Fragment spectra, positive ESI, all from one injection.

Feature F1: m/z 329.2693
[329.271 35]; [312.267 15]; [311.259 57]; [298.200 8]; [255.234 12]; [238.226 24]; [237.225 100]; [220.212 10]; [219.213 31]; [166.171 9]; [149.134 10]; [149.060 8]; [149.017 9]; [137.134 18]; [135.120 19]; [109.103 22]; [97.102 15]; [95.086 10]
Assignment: Composition C19H37O4+; not identified further. This scan alone may not settle the call. Much of the strong signal is not assigned to this ion. RT 8.5 min.

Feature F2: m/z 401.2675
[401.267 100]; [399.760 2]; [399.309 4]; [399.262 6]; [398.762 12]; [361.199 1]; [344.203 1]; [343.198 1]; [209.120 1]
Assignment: Ion formula probably C23H38NaO4+. This ion alone may not settle the call. RT 8.8 min.

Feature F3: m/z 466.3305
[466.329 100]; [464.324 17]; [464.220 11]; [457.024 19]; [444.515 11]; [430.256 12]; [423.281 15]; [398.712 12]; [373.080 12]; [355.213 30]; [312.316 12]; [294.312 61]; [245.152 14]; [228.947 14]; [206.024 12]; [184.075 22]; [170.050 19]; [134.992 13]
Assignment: Ion formula probably C23H49NO6P+. RT 8.4 min.

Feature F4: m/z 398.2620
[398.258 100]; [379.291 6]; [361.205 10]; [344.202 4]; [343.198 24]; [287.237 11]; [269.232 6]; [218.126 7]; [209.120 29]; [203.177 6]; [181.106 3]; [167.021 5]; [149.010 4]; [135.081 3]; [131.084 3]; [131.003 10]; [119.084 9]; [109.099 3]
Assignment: Unassigned. RT 8.8 min.

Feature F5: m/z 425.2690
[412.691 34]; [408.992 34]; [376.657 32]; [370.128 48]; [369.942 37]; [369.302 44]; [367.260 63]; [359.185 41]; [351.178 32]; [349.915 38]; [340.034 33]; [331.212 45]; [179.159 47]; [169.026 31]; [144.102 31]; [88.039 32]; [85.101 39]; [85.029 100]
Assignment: Fragments with one fitting formula: 85.029 C4H5O2+. RT 8.6 min.

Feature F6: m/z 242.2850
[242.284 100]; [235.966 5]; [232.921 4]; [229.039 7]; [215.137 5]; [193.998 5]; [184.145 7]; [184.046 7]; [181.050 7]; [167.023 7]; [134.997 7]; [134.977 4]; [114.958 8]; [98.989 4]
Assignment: Ion formula probably C16H36N+. RT 8.5 min.

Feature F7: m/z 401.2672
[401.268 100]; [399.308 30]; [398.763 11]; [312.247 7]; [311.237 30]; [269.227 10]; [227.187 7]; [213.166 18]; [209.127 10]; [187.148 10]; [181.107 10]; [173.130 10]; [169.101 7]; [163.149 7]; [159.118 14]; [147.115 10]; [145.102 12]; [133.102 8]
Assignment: Ion formula probably C23H38NaO4+. RT 8.7 min.

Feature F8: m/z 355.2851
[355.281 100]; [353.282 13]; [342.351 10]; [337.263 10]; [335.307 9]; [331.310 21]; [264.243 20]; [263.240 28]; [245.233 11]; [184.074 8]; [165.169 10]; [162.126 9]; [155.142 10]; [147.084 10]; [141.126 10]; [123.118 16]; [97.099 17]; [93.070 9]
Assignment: Fragments with one fitting formula: 93.070 C7H9+. RT 8.6 min.

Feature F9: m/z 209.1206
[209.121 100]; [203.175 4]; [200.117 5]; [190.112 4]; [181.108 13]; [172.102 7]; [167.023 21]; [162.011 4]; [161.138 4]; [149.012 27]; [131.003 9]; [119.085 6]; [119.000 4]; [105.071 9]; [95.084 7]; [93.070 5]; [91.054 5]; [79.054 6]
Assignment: Unknown. RT 8.8 min.

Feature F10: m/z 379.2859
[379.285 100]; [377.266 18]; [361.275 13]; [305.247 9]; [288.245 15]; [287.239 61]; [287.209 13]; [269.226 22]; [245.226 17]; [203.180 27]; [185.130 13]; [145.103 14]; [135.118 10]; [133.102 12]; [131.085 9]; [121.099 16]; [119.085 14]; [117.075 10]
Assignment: Ion formula probably C23H39O4+. This scan alone may not settle the call. RT 8.7 min.

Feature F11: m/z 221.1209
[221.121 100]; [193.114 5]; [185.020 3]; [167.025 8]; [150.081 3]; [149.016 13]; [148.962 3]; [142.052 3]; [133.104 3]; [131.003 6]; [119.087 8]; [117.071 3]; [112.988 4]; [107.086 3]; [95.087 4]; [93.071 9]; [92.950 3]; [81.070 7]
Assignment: No annotation. RT 8.7 min.

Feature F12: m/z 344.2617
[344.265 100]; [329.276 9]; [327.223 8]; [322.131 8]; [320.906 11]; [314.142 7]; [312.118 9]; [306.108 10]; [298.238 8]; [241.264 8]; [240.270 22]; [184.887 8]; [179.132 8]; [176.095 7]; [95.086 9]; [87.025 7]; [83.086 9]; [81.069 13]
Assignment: Fragments with one fitting formula: 95.086 C7H11+, 83.086 C6H11+. RT 8.5 min.

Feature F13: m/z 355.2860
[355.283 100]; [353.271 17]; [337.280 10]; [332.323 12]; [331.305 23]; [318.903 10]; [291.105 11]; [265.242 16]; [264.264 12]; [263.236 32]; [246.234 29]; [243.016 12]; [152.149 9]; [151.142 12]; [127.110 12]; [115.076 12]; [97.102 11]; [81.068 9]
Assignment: Fragments with one fitting formula: 115.076 C6H11O2+, 97.102 C7H13+. RT 8.6 min.

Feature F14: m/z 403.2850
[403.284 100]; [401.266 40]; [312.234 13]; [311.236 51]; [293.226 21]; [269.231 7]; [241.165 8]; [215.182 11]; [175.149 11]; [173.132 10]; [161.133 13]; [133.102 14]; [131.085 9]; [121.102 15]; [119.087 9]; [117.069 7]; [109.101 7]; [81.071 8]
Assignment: Composition C25H39O4+; not identified further. RT 8.7 min.

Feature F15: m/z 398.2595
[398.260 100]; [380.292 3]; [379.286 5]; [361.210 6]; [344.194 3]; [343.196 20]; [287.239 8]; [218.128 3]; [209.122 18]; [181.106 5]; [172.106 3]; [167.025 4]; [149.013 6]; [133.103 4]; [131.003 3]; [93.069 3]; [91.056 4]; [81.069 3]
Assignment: Fragments with one fitting formula: 93.069 C7H9+, 81.069 C6H9+. RT 8.8 min.

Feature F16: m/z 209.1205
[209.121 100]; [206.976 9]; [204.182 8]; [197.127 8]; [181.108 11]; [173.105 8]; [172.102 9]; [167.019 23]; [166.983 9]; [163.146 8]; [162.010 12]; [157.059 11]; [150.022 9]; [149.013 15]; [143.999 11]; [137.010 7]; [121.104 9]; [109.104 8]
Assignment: Unassigned. RT 8.7 min.

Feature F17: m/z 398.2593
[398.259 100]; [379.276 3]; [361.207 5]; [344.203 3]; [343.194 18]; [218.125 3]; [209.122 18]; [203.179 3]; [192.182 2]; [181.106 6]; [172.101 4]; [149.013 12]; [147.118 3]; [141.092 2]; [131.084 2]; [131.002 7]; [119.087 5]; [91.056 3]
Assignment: Fragments with one fitting formula: 147.118 C11H15+, 141.092 C8H13O2+. RT 8.8 min.

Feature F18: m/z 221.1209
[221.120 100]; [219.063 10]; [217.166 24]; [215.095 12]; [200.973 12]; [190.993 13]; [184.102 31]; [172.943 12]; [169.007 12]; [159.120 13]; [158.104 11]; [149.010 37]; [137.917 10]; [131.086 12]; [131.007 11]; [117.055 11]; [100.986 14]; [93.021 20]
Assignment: Fragments with one fitting formula: 117.055 C5H9O3+. RT 8.7 min.

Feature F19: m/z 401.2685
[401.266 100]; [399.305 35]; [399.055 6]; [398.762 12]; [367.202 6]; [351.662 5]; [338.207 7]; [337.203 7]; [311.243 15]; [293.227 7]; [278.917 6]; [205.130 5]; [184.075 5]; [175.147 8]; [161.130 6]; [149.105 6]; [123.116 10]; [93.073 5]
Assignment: Ion formula probably C23H38NaO4+. This ion alone may not settle the call. RT 8.7 min.

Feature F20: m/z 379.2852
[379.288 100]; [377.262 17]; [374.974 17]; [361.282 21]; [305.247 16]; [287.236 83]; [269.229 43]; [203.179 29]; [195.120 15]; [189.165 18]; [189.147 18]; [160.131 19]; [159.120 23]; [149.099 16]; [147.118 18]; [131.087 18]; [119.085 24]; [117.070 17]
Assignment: Fragments with one fitting formula: 147.118 C11H15+, 117.070 C9H9+. RT 8.7 min.

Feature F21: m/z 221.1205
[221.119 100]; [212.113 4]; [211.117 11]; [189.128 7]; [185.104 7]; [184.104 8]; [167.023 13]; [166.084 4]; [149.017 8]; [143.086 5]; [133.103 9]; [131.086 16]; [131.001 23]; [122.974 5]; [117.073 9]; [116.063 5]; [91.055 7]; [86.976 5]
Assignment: No confident match or formula. RT 8.7 min.

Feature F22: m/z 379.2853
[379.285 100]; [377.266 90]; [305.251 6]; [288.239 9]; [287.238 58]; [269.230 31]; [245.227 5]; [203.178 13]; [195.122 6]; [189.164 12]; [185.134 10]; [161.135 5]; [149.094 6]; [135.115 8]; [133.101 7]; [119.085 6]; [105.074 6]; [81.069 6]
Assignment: Composition C23H39O4+; not identified further. This scan alone may not settle the call. RT 8.8 min.

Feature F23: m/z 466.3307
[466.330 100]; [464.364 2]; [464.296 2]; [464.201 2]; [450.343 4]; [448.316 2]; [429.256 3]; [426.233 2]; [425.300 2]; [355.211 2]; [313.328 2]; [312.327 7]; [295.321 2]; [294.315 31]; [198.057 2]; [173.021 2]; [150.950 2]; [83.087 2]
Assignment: Tentatively the lipid LPE O-18:1 (C23H48NO6P, [M+H]+). (p = 0.64). RT 8.3 min.
Peaks: 466.330 C23H49NO6P+ (precursor); 312.327 C20H42NO+; 294.315 C20H40N+; 173.021 C3H10O6P+; 83.087 C6H11+

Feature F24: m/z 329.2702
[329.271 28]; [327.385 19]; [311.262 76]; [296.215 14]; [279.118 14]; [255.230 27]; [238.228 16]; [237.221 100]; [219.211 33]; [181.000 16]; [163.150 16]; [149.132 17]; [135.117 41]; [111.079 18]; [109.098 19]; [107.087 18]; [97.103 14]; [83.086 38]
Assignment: Tentatively the lipid MG 16:1 (C19H36O4, [M+H]+). RT 8.5 min.

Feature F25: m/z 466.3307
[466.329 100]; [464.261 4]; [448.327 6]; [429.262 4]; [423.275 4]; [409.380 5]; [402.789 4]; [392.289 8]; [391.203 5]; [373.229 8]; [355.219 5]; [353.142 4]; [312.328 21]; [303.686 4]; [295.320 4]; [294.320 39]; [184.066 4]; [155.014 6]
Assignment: Composition C23H49NO6P+; not identified further. RT 8.4 min.

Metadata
Species: Mus musculus
Mass spectrometer: maXis
Treatment: saline control
Material: fetal intestine
Study: CalTech murine model autism study
